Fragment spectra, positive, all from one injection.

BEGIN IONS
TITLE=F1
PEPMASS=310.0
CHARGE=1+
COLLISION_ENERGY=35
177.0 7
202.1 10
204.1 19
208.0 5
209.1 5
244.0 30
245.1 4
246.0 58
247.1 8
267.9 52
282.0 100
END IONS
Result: Reads as inorganic or metal-containing ion. A better scan would help confirm this. Eluted at 3410 s.

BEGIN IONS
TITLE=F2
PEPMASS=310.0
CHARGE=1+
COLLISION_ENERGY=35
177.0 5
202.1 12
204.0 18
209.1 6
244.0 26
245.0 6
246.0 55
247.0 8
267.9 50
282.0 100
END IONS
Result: Reads as inorganic or metal-containing ion. A better scan would help confirm this. Eluted at 3413 s.

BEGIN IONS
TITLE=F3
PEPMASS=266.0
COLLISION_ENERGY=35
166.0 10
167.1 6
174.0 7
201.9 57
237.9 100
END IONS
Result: Reads as inorganic or metal-containing ion. Eluted at 3415 s.

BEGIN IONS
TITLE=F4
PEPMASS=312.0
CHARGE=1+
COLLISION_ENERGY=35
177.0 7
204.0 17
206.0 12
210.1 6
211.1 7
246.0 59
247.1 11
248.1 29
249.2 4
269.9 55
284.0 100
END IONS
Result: Reads as inorganic or metal-containing ion. A better scan would help confirm this. Eluted at 3410 s.

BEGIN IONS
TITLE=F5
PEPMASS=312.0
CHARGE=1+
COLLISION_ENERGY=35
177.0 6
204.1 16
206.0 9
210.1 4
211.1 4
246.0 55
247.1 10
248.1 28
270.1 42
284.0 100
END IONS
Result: Reads as inorganic or metal-containing ion. A better scan would help confirm this. Eluted at 3415 s.

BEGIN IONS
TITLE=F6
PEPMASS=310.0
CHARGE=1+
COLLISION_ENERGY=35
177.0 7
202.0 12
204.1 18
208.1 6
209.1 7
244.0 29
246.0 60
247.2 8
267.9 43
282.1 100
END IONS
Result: Reads as inorganic or metal-containing ion. A better scan would help confirm this. Eluted at 3411 s.

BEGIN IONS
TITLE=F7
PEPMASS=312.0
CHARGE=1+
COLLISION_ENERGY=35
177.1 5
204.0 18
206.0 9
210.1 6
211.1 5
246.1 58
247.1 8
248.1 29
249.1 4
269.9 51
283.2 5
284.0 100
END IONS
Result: Reads as inorganic or metal-containing ion. A better scan would help confirm this. Eluted at 3412 s.

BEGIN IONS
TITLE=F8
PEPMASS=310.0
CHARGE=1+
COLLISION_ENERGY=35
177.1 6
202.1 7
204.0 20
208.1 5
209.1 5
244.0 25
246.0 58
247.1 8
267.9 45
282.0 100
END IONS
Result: Reads as inorganic or metal-containing ion. A better scan would help confirm this. Eluted at 3414 s.

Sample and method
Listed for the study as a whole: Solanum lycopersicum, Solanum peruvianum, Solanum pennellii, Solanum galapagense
Instrument: LTQ-FT (Thermo Fisher Scientific)
This injection: cultivar: LA0716; organism: Solanum pennellii; tissue: fruit
Data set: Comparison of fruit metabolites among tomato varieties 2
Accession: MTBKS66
